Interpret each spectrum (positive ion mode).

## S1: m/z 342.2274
268.190|29 (C15H26NO3+ loss of C3H6O2);
249.184|51 (C16H25O2+ loss of C2H7NO3);
200.128|30 (C10H18NO3+);
189.112|100 (C9H17O4+);
182.117|41 (C10H16NO2+);
125.096|50 (C8H13O+);
97.101|46 (C7H13+);
95.085|80 (C7H11+);
85.028|92 (C4H5O2+);
76.039|54 (C2H6NO2+)
Assignment: A weak lead: FA 16:2;O2 amide of glycine, C18H31NO5, [M+H]+. Elutes at 4.7 min.

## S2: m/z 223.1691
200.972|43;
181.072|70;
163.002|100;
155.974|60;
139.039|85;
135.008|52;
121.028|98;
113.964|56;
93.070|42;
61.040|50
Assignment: The ion is C14H23O2+. A better scan would help confirm this. Some main peaks are unassigned, so the spectrum may be mixed. Elutes at 4.7 min.

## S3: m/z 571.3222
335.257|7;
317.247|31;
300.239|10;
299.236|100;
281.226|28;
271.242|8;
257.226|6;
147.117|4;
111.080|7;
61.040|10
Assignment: Low-mass fragments fit 111.080 C7H11O+. Candidate ion formulas, none certain: C28H47N2O10+, score 0.39. Elutes at 4.7 min.

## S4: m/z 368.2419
368.244|31 (C20H34NO5+ (precursor));
280.838|5;
151.112|100 (C10H15O+);
123.116|4 (C9H15+);
121.101|5 (C9H13+);
114.066|30;
85.028|5 (C4H5O2+);
81.070|10 (C6H9+);
69.070|6 (C5H9+);
60.081|9 (C3H10N+)
Assignment: Best ion formula, uncertain: C20H34NO5+. Elutes at 4.7 min.

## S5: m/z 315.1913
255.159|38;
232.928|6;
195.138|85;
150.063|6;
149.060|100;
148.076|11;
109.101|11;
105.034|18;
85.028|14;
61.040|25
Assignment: Candidate ion formulas, none certain: C15H27N2O5+, score 0.56. If right, neutral C15H26N2O5, [M+H]+. If C15H27N2O5+: fragments: 255.159 C14H23O4+, 195.138 C12H19O2+, 149.060 C9H9O2+, 148.076 C9H10NO+, 109.101 C8H13+, 105.034 C7H5O+, 85.028 C4H5O2+. Elutes at 4.7 min.

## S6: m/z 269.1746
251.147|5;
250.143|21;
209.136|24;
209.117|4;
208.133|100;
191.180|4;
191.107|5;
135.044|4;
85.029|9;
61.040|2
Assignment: The ion is C15H25O4+. A better scan would help confirm this. Some main peaks are unassigned, so the spectrum may be mixed. Elutes at 4.7 min.

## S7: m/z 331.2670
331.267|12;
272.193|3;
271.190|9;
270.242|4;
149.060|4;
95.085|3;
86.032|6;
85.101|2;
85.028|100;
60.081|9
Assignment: The ion is C18H36NO4+. The selected precursor is its M+1 isotope peak. Elutes at 4.8 min.

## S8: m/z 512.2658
339.267|18 (C24H35O+);
321.258|19 (C24H33+);
161.133|10 (C12H17+);
159.116|15 (C12H15+);
157.101|11 (C12H13+);
145.101|16 (C11H13+);
133.101|20 (C10H13+);
95.086|10 (C7H11+);
85.065|16 (C5H9O+);
76.040|100 (C2H6NO2+)
Assignment: Ion C26H42NO7S+, likely [M+H]+ of C26H41NO7S; structure open. Class: Steroids and steroid derivatives. Elutes at 4.8 min.
Ranked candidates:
  CC(CCC(=O)NCC(=O)O)C1CCC2C3CC=C4CC(OS(=O)(=O)O)CCC4(C)C3CCC12C as [M+H]+: 0.27
  CC(CCC(=O)NCC(=O)O)C1CCC2C3C(O)CC4CC(OS(=O)(=O)O)CCC4(C)C3CCC12C as [M+H-H2O]+: 0.05
  other: 0.68

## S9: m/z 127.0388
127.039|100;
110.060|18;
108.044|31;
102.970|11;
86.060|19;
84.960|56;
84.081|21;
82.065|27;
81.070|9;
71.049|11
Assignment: Low-mass fragments fit 71.049 C4H7O+. Elutes at 4.8 min.

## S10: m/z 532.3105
532.310|43 (C26H46NO10+ (precursor));
356.278|26 (C20H38NO4+);
295.158|32;
285.259|10;
277.147|11;
123.117|15 (C9H15+);
109.101|12 (C8H13+);
95.085|28 (C7H11+);
85.028|100 (C4H5O2+);
81.070|11 (C6H9+)
Assignment: Best ion formula, uncertain: C26H46NO10+. Another ion of the same compound would help confirm this. Elutes at 4.8 min.

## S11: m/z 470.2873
470.287|100 (C26H41NNaO5+ (precursor));
259.206|10 (C18H27O+);
229.194|10 (C17H25+);
201.164|9 (C15H21+);
151.112|11 (C10H15O+);
117.091|12 (C6H13O2+);
114.066|14;
87.044|49 (C4H7O2+);
81.070|9 (C6H9+);
59.050|45 (C3H7O+)
Assignment: Ion C26H41NNaO5+, likely [M+Na]+ of C26H41NO5; structure open. Class: Steroids and steroid derivatives. Another ion of the same compound would help confirm this. Elutes at 4.8 min.

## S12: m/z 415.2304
415.232|100 (C21H35O8+ (precursor));
397.310|30;
189.164|12 (C14H21+);
177.127|27 (C12H17O+);
109.101|20 (C8H13+);
97.065|50 (C6H9O+);
95.086|19 (C7H11+);
85.028|60 (C4H5O2+);
81.070|23 (C6H9+);
69.070|19 (C5H9+)
Assignment: Best ion formula, uncertain: C21H35O8+. A better scan would help confirm this. Elutes at 4.9 min.

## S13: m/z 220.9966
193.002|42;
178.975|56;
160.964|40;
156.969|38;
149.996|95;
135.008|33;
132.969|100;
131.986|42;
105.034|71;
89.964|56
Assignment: Neutral losses: CO to 193.002. Elutes at 4.9 min.

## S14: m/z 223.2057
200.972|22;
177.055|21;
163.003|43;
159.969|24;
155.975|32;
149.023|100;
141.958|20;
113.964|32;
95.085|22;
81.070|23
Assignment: Ion C15H27O+, likely [M+H]+ of C15H26O; structure open. Some main peaks are unassigned, so the spectrum may be mixed. Elutes at 4.9 min.

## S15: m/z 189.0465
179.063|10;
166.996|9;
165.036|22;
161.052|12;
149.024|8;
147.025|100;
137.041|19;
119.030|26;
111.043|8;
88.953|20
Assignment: Neutral losses: CO to 161.052. Elutes at 4.9 min.

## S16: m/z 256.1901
256.191|15 (C14H26NO3+ (precursor));
196.993|15;
177.029|35;
172.981|11;
159.019|13;
154.971|21;
132.102|82 (C6H14NO2+);
97.101|29 (C7H13+);
86.096|100 (C5H12N+);
55.055|17 (C4H7+)
Assignment: Ion C14H26NO3+, likely [M+H]+ of C14H25NO3; structure open. Class: Carboxylic acids and derivatives. Elutes at 4.9 min.

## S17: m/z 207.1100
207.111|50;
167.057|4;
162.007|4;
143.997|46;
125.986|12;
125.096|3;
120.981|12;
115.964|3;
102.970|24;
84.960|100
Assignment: Best ion formula, uncertain: C9H16N2NaO2+. Another ion of the same compound would help confirm this. Some main peaks are unassigned, so the spectrum may be mixed. Elutes at 4.9 min.

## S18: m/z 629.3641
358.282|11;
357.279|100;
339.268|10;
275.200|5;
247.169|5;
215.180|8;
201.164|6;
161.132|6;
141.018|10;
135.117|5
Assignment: Low-mass fragments fit 161.132 C12H17+, 135.117 C10H15+. Candidate ion formulas, none certain: C31H53N2O11+, score 0.30. Elutes at 5.0 min.

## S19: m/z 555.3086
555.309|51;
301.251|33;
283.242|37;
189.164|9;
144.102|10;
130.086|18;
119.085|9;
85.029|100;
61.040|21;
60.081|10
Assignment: Low-mass fragments fit 144.102 C7H14NO2+, 130.086 C6H12NO2+, 119.085 C9H11+, 85.029 C4H5O2+, 60.081 C3H10N+. Often a marker: 85.029 (the acylcarnitine marker); isomers are possible. Elutes at 5.0 min.

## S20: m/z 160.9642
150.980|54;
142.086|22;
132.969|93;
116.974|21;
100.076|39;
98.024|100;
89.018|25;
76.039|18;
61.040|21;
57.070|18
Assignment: Neutral losses: CO to 132.969, CO2 to 116.974. Elutes at 5.0 min.

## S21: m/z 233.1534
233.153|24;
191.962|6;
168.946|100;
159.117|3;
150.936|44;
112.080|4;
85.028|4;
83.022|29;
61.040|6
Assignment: The ion is C15H21O2+. A better scan would help confirm this. Some main peaks are unassigned, so the spectrum may be mixed. Elutes at 5.0 min.

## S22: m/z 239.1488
197.028|11;
179.061|9;
179.019|12;
177.030|9;
161.052|47;
138.999|9;
134.097|10;
133.086|47 (C6H13O3+);
91.054|10 (C7H7+);
89.060|100 (C4H9O2+)
Assignment: Tentatively pentaethylene glycol, OCCOCCOCCOCCOCCO (C10H22O6, [M+H]+). Elutes at 5.1 min.
Ranked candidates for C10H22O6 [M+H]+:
  pentaethylene glycol, OCCOCCOCCOCCOCCO: 0.52
  other: 0.48

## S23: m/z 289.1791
289.182|12 (C18H25O3+ (precursor));
217.122|75 (C14H17O2+ loss of C4H8O);
205.122|22 (C13H17O2+ loss of C5H8O);
189.128|19 (C13H17O+);
165.091|45 (C10H13O2+);
137.096|9 (C9H13O+);
116.071|100;
113.096|23 (C7H13O+);
102.055|43;
57.034|38 (C3H5O+)
Assignment: Best ion formula, uncertain: C18H25O3+. Elutes at 5.1 min.

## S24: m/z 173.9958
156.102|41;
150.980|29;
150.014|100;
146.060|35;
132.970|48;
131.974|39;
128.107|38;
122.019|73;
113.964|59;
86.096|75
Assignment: No annotation. Elutes at 5.1 min.

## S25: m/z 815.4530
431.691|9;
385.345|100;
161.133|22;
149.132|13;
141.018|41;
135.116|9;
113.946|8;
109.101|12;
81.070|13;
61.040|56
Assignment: Low-mass fragments fit 161.133 C12H17+, 149.132 C11H17+, 135.116 C10H15+, 109.101 C8H13+, 81.070 C6H9+. Elutes at 5.1 min.

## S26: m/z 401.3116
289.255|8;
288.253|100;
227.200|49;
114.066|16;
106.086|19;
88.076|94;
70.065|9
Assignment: Candidate ion formulas, none certain: C20H41N4O4+, score 0.72. If right, neutral C20H40N4O4, [M+H]+. If C20H41N4O4+: peaks explained: 288.253 C16H34NO3+, 227.200 C14H27O2+, 114.066 C4H8N3O+, 106.086 C4H12NO2+, 88.076 C4H10NO+, 70.065 C4H8N+. Elutes at 5.1 min.

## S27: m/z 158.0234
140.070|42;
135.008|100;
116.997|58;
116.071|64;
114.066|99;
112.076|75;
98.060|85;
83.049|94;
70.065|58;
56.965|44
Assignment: Low-mass fragments fit 83.049 C5H7O+. Elutes at 5.2 min.

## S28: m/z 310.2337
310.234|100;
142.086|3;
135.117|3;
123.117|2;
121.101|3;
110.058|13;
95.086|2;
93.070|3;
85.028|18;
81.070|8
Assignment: Low-mass fragments fit 95.086 C7H11+, 93.070 C7H9+, 85.028 C4H5O2+, 81.070 C6H9+. Elutes at 5.2 min.

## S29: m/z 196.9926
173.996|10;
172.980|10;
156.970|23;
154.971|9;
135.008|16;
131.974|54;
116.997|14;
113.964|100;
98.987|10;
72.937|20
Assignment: Reads as inorganic or metal-containing ion. Elutes at 5.2 min.

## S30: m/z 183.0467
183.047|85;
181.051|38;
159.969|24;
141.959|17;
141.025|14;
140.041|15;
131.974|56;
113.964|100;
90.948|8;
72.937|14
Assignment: Reads as iron adduct ion (FeC8H15O+). Elutes at 5.3 min.

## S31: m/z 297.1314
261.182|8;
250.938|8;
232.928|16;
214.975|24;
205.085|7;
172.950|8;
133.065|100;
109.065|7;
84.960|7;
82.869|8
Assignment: Low-mass fragments fit 109.065 C7H9O+. Candidate ion formulas, none certain: C19H21OS+, score 0.12. Elutes at 5.3 min.

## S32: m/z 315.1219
250.938|3;
232.928|11;
150.063|3;
149.060|100 (C9H9O2+);
133.065|6 (C9H9O+);
105.034|23 (C7H5O+ benzoyl)
Assignment: [M+H]+ of C18H18O5, probably Diethylene glycol dibenzoate, O=C(OCCOCCOC(=O)c1ccccc1)c1ccccc1. Elutes at 5.4 min.
Ranked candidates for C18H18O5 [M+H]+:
  Diethylene glycol dibenzoate, O=C(OCCOCCOC(=O)c1ccccc1)c1ccccc1: 0.82
  other: 0.18

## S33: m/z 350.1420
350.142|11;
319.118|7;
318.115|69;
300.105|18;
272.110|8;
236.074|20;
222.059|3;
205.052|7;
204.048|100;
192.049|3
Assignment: Neutral losses: CH4O to 318.115. Candidate ion formulas, none certain: C18H24NO4S+, score 0.54; C12H25NNaO9+, score 0.46. If right, neutral C18H23NO4S, [M+H]+. If C18H24NO4S+: assigned ions: 318.115 C17H20NO3S+, 300.105 C17H18NO2S+, 272.110 C16H18NOS+, 236.074 C12H14NO2S+, 204.048 C11H10NOS+. Elutes at 5.4 min.

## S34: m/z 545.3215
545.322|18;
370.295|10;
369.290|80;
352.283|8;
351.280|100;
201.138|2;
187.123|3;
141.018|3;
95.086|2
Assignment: Neutral losses: C6H8O6 to 369.290. Candidate ion formulas, none certain: C30H45N2O7+, score 0.60. If C30H45N2O7+: assigned ions: 369.290 C24H37N2O+, 351.280 C24H35N2+. Elutes at 5.4 min.

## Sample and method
Sample origin: Homo sapiens
Instrument: Q Exactive
Preparation in this study: Urine analyzed by C18 reversed-phase UHPLC on a Q Exactive mass spectrometer in positive ionization mode.
Method: C18 RP-UHPLC positive mode, Q Exactive
Material: urine
Clinical group: healthy
Study: SEED Grants - - Urine
Tags: GNPS, Urine, SEED Grants, Metabolomics
